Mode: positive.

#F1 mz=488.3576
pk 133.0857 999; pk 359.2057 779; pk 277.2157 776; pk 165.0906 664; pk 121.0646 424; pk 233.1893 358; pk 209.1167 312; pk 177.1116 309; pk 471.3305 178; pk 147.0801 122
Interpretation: [M+NH4]+ of C26H46O7; a weak lead is CC(C)(C)CC(C)(C)c1ccc(OCCOCCOCCOCCOCCOCCO)cc1 or something close to it. Likely class: Benzene and substituted derivatives. (p = 0.53). It comes off at 15.4 min.
Assigned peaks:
121.0646 C8H9O+
147.0801 C10H11O+
165.0906 C10H13O2+
209.1167 C12H17O3+
233.1893 C16H25O+
359.2057 C18H31O7+
471.3305 C26H47O7+ loss of NH3
Ranked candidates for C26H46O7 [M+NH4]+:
0.42 CC(C)(C)CC(C)(C)c1ccc(OCCOCCOCCOCCOCCOCCO)cc1
0.58 other

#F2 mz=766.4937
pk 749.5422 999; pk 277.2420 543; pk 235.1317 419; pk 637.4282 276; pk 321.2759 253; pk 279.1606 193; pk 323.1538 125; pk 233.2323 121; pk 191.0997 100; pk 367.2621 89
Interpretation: Ion formula C38H72NO14+; adduct and structure open. A better scan would help confirm this. It comes off at 15.8 min.

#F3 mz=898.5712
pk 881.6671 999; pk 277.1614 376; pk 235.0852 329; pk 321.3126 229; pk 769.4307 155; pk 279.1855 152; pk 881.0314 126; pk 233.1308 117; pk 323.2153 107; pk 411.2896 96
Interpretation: Ion formula C44H84NO17+; adduct and structure open. A better scan would help confirm this. Some main peaks are unassigned, so the spectrum may be mixed. It comes off at 15.2 min.

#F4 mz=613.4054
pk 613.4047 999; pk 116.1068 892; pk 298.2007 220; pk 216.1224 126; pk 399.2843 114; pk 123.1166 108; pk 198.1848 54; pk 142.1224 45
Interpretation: C32H57N2O9+; most likely C32H56N2O9 as [M+H]+. No structure assigned. (p = 0.76). It comes off at 16.1 min.
Assigned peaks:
116.1068 C6H14NO+
123.1166 C9H15+
142.1224 C8H16NO+
198.1848 C12H24NO+
216.1224 C10H18NO4+
298.2007 C16H28NO4+
399.2843 C21H39N2O5+
613.4047 C32H57N2O9+ (precursor)

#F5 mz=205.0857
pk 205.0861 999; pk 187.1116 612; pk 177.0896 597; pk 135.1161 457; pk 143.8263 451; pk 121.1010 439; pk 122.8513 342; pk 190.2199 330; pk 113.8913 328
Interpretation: Ion formula probably C12H13O3+. It comes off at 15.3 min.

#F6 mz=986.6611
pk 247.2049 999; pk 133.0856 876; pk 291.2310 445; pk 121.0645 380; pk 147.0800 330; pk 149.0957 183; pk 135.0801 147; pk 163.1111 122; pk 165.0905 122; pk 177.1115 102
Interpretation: [M+NH4]+ of C49H92O18; a weak lead is CCCCCCCCCc1ccc(OCCOCCOCCOCCOCCOCCOCCOCCOCCOCCOCCOCCOCCOCCOCCOCCOCCO)cc1 or something close to it. (p = 0.51). It comes off at 15.9 min.
Assigned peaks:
121.0645 C8H9O+
133.0856 C6H13O3+
135.0801 C9H11O+
147.0800 C10H11O+
149.0957 C10H13O+
163.1111 C11H15O+
165.0905 C10H13O2+
177.1115 C8H17O4+
247.2049 C17H27O+
291.2310 C19H31O2+
Ranked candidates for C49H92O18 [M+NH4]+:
0.36 CCCCCCCCCc1ccc(OCCOCCOCCOCCOCCOCCOCCOCCOCCOCCOCCOCCOCCOCCOCCOCCOCCO)cc1
0.64 other

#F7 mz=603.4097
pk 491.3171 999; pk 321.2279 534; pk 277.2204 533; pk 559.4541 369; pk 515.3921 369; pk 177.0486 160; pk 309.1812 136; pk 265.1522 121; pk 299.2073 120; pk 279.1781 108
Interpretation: C32H59O10+; most likely C32H58O10 as [M+H]+. No structure assigned. A better scan would help confirm this. (p = 0.84). It comes off at 14.9 min.
Assigned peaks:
279.1781 C13H27O6+
321.2279 C16H33O6+
491.3171 C25H47O9+
515.3921 C29H55O7+ loss of C3H4O3
Ranked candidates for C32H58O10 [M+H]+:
0.26 Igepal CA, CC(C)(C)CC(C)(C)c1ccc(OCCOCCOCCOCCOCCOCCOCCOCCOCCO)cc1
0.10 CCCCCCCCc1ccc(OCCOCCOCCOCCOCCOCCOCCOCCOCCO)cc1
0.64 other

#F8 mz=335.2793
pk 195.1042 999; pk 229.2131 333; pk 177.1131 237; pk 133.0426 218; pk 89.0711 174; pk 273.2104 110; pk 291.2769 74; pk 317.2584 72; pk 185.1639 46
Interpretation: Ion formula C18H39O5+; adduct and structure open. A better scan would help confirm this. Some main peaks are unassigned, so the spectrum may be mixed. It comes off at 16.2 min.

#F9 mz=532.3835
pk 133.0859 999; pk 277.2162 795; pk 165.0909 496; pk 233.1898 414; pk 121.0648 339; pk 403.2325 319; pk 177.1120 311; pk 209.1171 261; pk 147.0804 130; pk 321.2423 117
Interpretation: [M+NH4]+ of C28H50O8; a weak lead is CC(C)(C)CC(C)(C)c1ccc(OCCOCCOCCOCCOCCOCCOCCO)cc1 or something close to it. Likely class: Benzene and substituted derivatives. (p = 0.52). It comes off at 15.1 min.
Assigned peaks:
121.0648 C8H9O+
147.0804 C10H11O+
165.0909 C10H13O2+
209.1171 C12H17O3+
233.1898 C16H25O+
277.2162 C18H29O2+
403.2325 C20H35O8+
Ranked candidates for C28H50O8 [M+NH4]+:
0.44 CC(C)(C)CC(C)(C)c1ccc(OCCOCCOCCOCCOCCOCCOCCO)cc1
0.56 other

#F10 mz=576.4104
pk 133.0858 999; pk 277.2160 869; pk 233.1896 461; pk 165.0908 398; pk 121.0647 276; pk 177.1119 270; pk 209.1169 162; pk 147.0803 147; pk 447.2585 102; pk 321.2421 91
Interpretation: [M+NH4]+ of C30H54O9; a weak lead is Anapoe-X-114, CC(C)(C)CC(C)(C)c1ccc(OCCOCCOCCOCCOCCOCCOCCOCCO)cc1 or something close to it. (p = 0.52). It comes off at 14.8 min.
Assigned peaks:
121.0647 C8H9O+
133.0858 C6H13O3+
147.0803 C10H11O+
165.0908 C10H13O2+
177.1119 C8H17O4+
209.1169 C12H17O3+
233.1896 C16H25O+
277.2160 C18H29O2+
447.2585 C22H39O9+
Ranked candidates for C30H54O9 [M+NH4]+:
0.36 Anapoe-X-114, CC(C)(C)CC(C)(C)c1ccc(OCCOCCOCCOCCOCCOCCOCCOCCO)cc1
0.64 other

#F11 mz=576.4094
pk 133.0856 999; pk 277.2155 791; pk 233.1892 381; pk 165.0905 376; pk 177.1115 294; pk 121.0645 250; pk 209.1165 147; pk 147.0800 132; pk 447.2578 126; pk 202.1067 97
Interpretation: [M+NH4]+ of C30H54O9; a weak lead is Anapoe-X-114, CC(C)(C)CC(C)(C)c1ccc(OCCOCCOCCOCCOCCOCCOCCOCCO)cc1 or something close to it. (p = 0.52). It comes off at 15.9 min.
Assigned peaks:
121.0645 C8H9O+
133.0856 C6H13O3+
147.0800 C10H11O+
165.0905 C10H13O2+
177.1115 C8H17O4+
202.1067 C9H16NO4+
209.1165 C12H17O3+
233.1892 C16H25O+
277.2155 C18H29O2+
447.2578 C22H39O9+
Ranked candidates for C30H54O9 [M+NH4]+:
0.36 Anapoe-X-114, CC(C)(C)CC(C)(C)c1ccc(OCCOCCOCCOCCOCCOCCOCCOCCO)cc1
0.64 other

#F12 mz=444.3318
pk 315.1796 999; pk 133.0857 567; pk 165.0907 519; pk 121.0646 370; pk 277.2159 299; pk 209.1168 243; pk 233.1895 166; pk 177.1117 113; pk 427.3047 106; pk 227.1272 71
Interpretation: Tentatively CC(C)(C)CC(C)(C)c1ccc(OCCOCCOCCOCCOCCO)cc1 (C24H42O6, [M+NH4]+). (p = 0.58). It comes off at 15.7 min.
Assigned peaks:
121.0646 C8H9O+
165.0907 C10H13O2+
209.1168 C12H17O3+
227.1272 C12H19O4+
233.1895 C16H25O+
315.1796 C16H27O6+
427.3047 C24H43O6+ loss of NH3
Ranked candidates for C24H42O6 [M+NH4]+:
0.58 CC(C)(C)CC(C)(C)c1ccc(OCCOCCOCCOCCOCCO)cc1
0.04 CCCCCC(C)(C)c1ccc(OCCOCCOCCOCCOCCO)cc1
0.38 other

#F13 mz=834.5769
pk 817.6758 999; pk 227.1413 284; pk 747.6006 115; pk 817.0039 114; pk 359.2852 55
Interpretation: Ion formula probably C40H84NO16+. A better scan would help confirm this. Some main peaks are unassigned, so the spectrum may be mixed. It comes off at 15.6 min.

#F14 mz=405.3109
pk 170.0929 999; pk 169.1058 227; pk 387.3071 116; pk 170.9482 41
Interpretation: Ranked ion formulas (unconfirmed): C24H41N2O3+ (score 0.16, explains 31%). It comes off at 15.1 min.

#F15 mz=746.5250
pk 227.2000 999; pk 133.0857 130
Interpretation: [M+NH4]+ of C36H72O14; a weak lead is CCCCCCCCCCCC(=O)OCCOCCOCCOCCOCCOCCOCCOCCOCCOCCOCCOCCO or something close to it. (p = 0.51). It comes off at 15.8 min.
Assigned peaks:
133.0857 C6H13O3+
227.2000 C14H27O2+
Ranked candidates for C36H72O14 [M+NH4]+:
0.32 CCCCCCCCCCCC(=O)OCCOCCOCCOCCOCCOCCOCCOCCOCCOCCOCCOCCO
0.68 other

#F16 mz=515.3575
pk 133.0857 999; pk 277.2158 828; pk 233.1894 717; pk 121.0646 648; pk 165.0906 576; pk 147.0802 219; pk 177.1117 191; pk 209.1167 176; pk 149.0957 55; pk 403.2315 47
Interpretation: [M+H]+ of C28H50O8; a weak lead is CC(C)(C)CC(C)(C)c1ccc(OCCOCCOCCOCCOCCOCCOCCO)cc1 or something close to it. Likely class: Benzene and substituted derivatives. (p = 0.52). It comes off at 15.4 min.
Assigned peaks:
121.0646 C8H9O+
147.0802 C10H11O+
149.0957 C10H13O+
165.0906 C10H13O2+
209.1167 C12H17O3+
233.1894 C16H25O+
277.2158 C18H29O2+
403.2315 C20H35O8+
Ranked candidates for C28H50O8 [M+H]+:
0.39 CC(C)(C)CC(C)(C)c1ccc(OCCOCCOCCOCCOCCOCCOCCO)cc1
0.03 CCCCCCCCc1ccc(OCCOCCOCCOCCOCCOCCOCCO)cc1
0.58 other

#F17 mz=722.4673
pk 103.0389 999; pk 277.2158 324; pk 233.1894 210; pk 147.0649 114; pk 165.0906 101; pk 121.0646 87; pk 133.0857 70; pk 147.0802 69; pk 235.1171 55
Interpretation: [M+NH4]+ of C36H64O13; a weak lead is CCCCCCCCc1ccc(OCCOCCOCCOCCOCCOCCOCCOCCOCCOCCOCC(=O)O)cc1 or something close to it. (p = 0.51). It comes off at 16.0 min.
Assigned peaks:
103.0389 C4H7O3+
121.0646 C8H9O+
133.0857 C6H13O3+
147.0649 C6H11O4+
147.0802 C10H11O+
165.0906 C10H13O2+
233.1894 C16H25O+
235.1171 C10H19O6+
277.2158 C18H29O2+
Ranked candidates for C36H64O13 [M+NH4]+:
0.30 CC(C)(C)CC(C)(C)c1ccc(OCCOCCOCCOCCOCCOCCOCCOCCOCCOCCOCC(=O)O)cc1
0.14 CCCCCCCCc1ccc(OCCOCCOCCOCCOCCOCCOCCOCCOCCOCCOCC(=O)O)cc1
0.56 other

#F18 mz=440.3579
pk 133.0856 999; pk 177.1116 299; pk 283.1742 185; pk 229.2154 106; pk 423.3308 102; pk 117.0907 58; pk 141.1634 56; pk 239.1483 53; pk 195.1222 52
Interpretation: [M+NH4]+ of C22H46O7; a weak lead is CCCCCCCCCCOCCOCCOCCOCCOCCOCCO or something close to it. (p = 0.52). It comes off at 15.4 min.
Assigned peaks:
117.0907 C6H13O2+
133.0856 C6H13O3+
141.1634 C10H21+
177.1116 C8H17O4+
195.1222 C8H19O5+
229.2154 C14H29O2+
239.1483 C10H23O6+
283.1742 C12H27O7+
423.3308 C22H47O7+ loss of NH3
Ranked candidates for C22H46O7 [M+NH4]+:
0.30 CCCCCCCCCCOCCOCCOCCOCCOCCOCCO
0.05 CC(C)CCCCCCCOCCOCCOCCOCCOCCOCCO
0.65 other

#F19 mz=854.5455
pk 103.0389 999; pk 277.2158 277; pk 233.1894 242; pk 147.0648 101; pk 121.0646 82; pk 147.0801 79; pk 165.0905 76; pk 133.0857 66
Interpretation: [M+NH4]+ of C42H76O16; a weak lead is CCCCCCCCc1ccc(OCCOCCOCCOCCOCCOCCOCCOCCOCCOCCOCCOCCOCCOCC(=O)O)cc1 or something close to it. (p = 0.51). It comes off at 15.3 min.
Assigned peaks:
103.0389 C4H7O3+
121.0646 C8H9O+
133.0857 C6H13O3+
147.0648 C6H11O4+
147.0801 C10H11O+
165.0905 C10H13O2+
233.1894 C16H25O+
277.2158 C18H29O2+
Ranked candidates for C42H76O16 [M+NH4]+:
0.30 CCCCCCCCc1ccc(OCCOCCOCCOCCOCCOCCOCCOCCOCCOCCOCCOCCOCCOCC(=O)O)cc1
0.12 CC(C)(C)CC(C)(C)c1ccc(OCCOCCOCCOCCOCCOCCOCCOCCOCCOCCOCCOCCOCCOCC(=O)O)cc1 (in silico)
0.58 other

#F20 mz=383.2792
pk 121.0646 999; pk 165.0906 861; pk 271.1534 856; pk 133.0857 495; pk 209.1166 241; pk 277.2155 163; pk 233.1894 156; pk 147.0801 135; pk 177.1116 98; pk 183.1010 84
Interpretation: [M+H]+ of C22H38O5; a weak lead is Triton X-45(n=4), CC(C)(C)CC(C)(C)c1ccc(OCCOCCOCCOCCO)cc1 or something close to it. (p = 0.53). It comes off at 16.1 min.
Assigned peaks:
121.0646 C8H9O+
147.0801 C10H11O+
165.0906 C10H13O2+
183.1010 C10H15O3+
209.1166 C12H17O3+
233.1894 C16H25O+
271.1534 C14H23O5+
277.2155 C18H29O2+
Ranked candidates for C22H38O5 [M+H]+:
0.44 Triton X-45(n=4), CC(C)(C)CC(C)(C)c1ccc(OCCOCCOCCOCCO)cc1
0.56 other

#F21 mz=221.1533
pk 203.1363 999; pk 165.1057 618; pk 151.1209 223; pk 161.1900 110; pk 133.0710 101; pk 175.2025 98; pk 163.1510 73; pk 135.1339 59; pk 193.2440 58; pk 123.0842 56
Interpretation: Ion formula probably C14H21O2+. Some main peaks are unassigned, so the spectrum may be mixed. It comes off at 14.7 min.

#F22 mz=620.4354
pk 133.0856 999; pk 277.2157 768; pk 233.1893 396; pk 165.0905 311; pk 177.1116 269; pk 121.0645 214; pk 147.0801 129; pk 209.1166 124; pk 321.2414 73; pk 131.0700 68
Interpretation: [M+NH4]+ of C32H58O10; a weak lead is CCCCCCCCc1ccc(OCCOCCOCCOCCOCCOCCOCCOCCOCCO)cc1 or something close to it. Likely class: Benzene and substituted derivatives. (p = 0.52). It comes off at 15.7 min.
Assigned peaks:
121.0645 C8H9O+
131.0700 C6H11O3+
133.0856 C6H13O3+
147.0801 C10H11O+
165.0905 C10H13O2+
177.1116 C8H17O4+
209.1166 C12H17O3+
233.1893 C16H25O+
277.2157 C18H29O2+
321.2414 C20H33O3+
Ranked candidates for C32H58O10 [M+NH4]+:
0.30 Igepal CA, CC(C)(C)CC(C)(C)c1ccc(OCCOCCOCCOCCOCCOCCOCCOCCOCCO)cc1
0.14 CCCCCCCCc1ccc(OCCOCCOCCOCCOCCOCCOCCOCCOCCO)cc1
0.56 other

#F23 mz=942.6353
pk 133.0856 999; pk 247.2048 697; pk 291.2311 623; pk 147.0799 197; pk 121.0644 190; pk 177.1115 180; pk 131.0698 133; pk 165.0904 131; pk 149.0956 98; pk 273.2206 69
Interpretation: [M+NH4]+ of C47H88O17; a weak lead is CCCCCCCCCc1ccc(OCCOCCOCCOCCOCCOCCOCCOCCOCCOCCOCCOCCOCCOCCOCCOCCO)cc1 or something close to it. (p = 0.51). It comes off at 16.1 min.
Assigned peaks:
121.0644 C8H9O+
131.0698 C6H11O3+
133.0856 C6H13O3+
147.0799 C10H11O+
149.0956 C10H13O+
165.0904 C10H13O2+
177.1115 C8H17O4+
247.2048 C17H27O+
273.2206 C19H29O+
291.2311 C19H31O2+
Ranked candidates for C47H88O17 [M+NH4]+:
0.19 CCCCCCCCCc1ccc(OCCOCCOCCOCCOCCOCCOCCOCCOCCOCCOCCOCCOCCOCCOCCOCCO)cc1
0.05 CCCCCC(C)(CC)c1ccc(OCCOCCOCCOCCOCCOCCOCCOCCOCCOCCOCCOCCOCCOCCOCCOCCO)cc1
0.04 CCCCCCC(C)(C)c1ccc(OCCOCCOCCOCCOCCOCCOCCOCCOCCOCCOCCOCCOCCOCCOCCOCCO)cc1
0.03 CCCC(C)(CC(C)C)c1ccc(OCCOCCOCCOCCOCCOCCOCCOCCOCCOCCOCCOCCOCCOCCOCCOCCO)cc1
0.69 other

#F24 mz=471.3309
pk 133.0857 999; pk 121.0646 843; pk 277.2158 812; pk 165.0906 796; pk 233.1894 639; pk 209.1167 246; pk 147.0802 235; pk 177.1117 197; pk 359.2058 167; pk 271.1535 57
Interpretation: [M+H]+ of C26H46O7; a weak lead is CC(C)(C)CC(C)(C)c1ccc(OCCOCCOCCOCCOCCOCCO)cc1 or something close to it. Likely class: Benzene and substituted derivatives. (p = 0.52). It comes off at 15.7 min.
Assigned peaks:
121.0646 C8H9O+
147.0802 C10H11O+
165.0906 C10H13O2+
209.1167 C12H17O3+
233.1894 C16H25O+
271.1535 C14H23O5+
277.2158 C18H29O2+
359.2058 C18H31O7+
Ranked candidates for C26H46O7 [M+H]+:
0.39 CC(C)(C)CC(C)(C)c1ccc(OCCOCCOCCOCCOCCOCCO)cc1
0.61 other

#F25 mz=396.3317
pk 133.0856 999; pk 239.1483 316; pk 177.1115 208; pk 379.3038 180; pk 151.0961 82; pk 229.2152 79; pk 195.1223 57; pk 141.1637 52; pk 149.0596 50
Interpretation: [M+NH4]+ of C20H42O6; a weak lead is 2-[2-[2-[2-(2-decoxyethoxy)ethoxy]ethoxy]ethoxy]ethanol, CCCCCCCCCCOCCOCCOCCOCCOCCO or something close to it. Likely class: Organooxygen compounds. (p = 0.51). It comes off at 15.9 min.
Assigned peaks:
133.0856 C6H13O3+
141.1637 C10H21+
151.0961 C6H15O4+
177.1115 C8H17O4+
195.1223 C8H19O5+
239.1483 C10H23O6+
379.3038 C20H43O6+ loss of NH3
Ranked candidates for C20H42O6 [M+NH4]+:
0.28 2-[2-[2-[2-(2-decoxyethoxy)ethoxy]ethoxy]ethoxy]ethanol, CCCCCCCCCCOCCOCCOCCOCCOCCO
0.05 CCCCCC(C)CCCOCCOCCOCCOCCOCCO
0.05 CCCCCCC(C)CCOCCOCCOCCOCCOCCO
0.04 CC(C)CCCCCCCOCCOCCOCCOCCOCCO
0.03 CCCCCCCC(C)COCCOCCOCCOCCOCCO
0.55 other

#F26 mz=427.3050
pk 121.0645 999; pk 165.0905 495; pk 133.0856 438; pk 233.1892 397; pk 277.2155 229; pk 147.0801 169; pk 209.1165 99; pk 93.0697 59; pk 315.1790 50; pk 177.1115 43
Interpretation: [M+H]+ of C24H42O6; a weak lead is CC(C)(C)CC(C)(C)c1ccc(OCCOCCOCCOCCOCCO)cc1 or something close to it. (p = 0.52). It comes off at 15.8 min.
Assigned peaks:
93.0697 C7H9+
121.0645 C8H9O+
147.0801 C10H11O+
165.0905 C10H13O2+
209.1165 C12H17O3+
233.1892 C16H25O+
277.2155 C18H29O2+
315.1790 C16H27O6+
Ranked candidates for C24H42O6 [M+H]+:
0.40 CC(C)(C)CC(C)(C)c1ccc(OCCOCCOCCOCCOCCO)cc1
0.04 CCCCCC(C)(C)c1ccc(OCCOCCOCCOCCOCCO)cc1
0.56 other

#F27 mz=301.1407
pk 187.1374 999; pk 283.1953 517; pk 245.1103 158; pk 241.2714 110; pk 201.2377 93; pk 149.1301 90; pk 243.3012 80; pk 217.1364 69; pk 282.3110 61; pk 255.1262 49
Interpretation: Ion formula C16H22NaO4+; adduct and structure open. A better scan would help confirm this. It comes off at 15.2 min.

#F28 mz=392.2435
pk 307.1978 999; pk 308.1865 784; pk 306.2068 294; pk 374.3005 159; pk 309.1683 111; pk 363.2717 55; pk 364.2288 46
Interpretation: Ranked ion formulas (unconfirmed): C19H38NO5S+ (score 0.20, explains 68%). It comes off at 15.3 min.

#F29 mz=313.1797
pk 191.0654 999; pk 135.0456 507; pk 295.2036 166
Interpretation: Ion formula C20H25O3+; adduct and structure open. A better scan would help confirm this. Some main peaks are unassigned, so the spectrum may be mixed. It comes off at 15.5 min.

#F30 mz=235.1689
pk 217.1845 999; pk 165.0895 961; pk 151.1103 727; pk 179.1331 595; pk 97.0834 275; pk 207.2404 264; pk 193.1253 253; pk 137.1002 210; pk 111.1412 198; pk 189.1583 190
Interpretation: Ion formula probably C15H23O2+. Some main peaks are unassigned, so the spectrum may be mixed. It comes off at 15.0 min.

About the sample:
Organism: Homo sapiens
Instrument: LTQ Orbitrap Velos
Preparation in this study: MPLEx chloroform/methanol extraction of cells, lipid (organic) phase dried; LC-MS/MS lipidomics in positive mode on a C18 HSS T3 column, LTQ Orbitrap Velos.
This injection: method: lipidomics LC-MS/MS, HSST3 column, positive mode; treatment: mock infection (control); material: primary lung fibroblasts; time: 36 h
Project: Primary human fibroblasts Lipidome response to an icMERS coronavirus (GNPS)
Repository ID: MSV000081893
